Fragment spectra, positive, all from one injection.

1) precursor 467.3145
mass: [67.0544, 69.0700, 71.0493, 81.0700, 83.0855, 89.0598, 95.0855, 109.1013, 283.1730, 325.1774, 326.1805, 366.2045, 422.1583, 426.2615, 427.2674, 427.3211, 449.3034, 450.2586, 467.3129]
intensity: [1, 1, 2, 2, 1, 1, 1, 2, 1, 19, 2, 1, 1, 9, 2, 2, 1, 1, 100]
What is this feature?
Ion formula probably C28H44NaO4+. Confidence 0.64. Eluted at 7.2 min.
Fragment ions: 467.3129 = C28H44NaO4+ precursor; 449.3034 = C28H42NaO3+ (H2O lost); 427.3211 = C28H43O3+ (HNaO lost); 325.1774 = C19H26NaO3+ (C9H18O lost); 109.1013 = C8H13+; 95.0855 = C7H11+; 83.0855 = C6H11+; 81.0700 = C6H9+; 71.0493 = C4H7O+; 69.0700 = C5H9+; 67.0544 = C5H7+

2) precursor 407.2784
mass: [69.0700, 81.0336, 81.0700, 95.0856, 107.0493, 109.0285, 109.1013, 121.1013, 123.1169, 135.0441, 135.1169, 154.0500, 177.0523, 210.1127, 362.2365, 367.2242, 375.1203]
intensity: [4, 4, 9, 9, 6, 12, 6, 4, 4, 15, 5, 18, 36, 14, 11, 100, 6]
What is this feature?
By mass alone: 154.0500 C7H8NO3+, 109.1013 C8H13+, 109.0285 C6H5O2+, 107.0493 C7H7O+, 95.0856 C7H11+, 81.0700 C6H9+. Eluted at 7.2 min.

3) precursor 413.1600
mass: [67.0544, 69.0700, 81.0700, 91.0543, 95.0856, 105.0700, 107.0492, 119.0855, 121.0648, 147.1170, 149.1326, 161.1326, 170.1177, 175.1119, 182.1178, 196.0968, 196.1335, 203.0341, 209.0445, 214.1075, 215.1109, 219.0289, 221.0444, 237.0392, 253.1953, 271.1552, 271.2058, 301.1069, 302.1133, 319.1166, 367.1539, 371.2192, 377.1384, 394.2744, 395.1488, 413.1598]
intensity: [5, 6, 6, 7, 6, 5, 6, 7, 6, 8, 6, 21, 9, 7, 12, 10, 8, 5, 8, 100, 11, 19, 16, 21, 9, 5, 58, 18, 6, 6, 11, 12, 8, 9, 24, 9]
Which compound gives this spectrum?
Ion formula probably C23H25O7+. This ion alone may not settle the call. Much of the strong signal is not assigned to this ion. Eluted at 7.2 min.

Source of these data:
Acquired on: Q Exactive
Method: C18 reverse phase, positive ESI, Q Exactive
Run type: pooled QC
Study: Chemical and Genetic Fungal Diversity
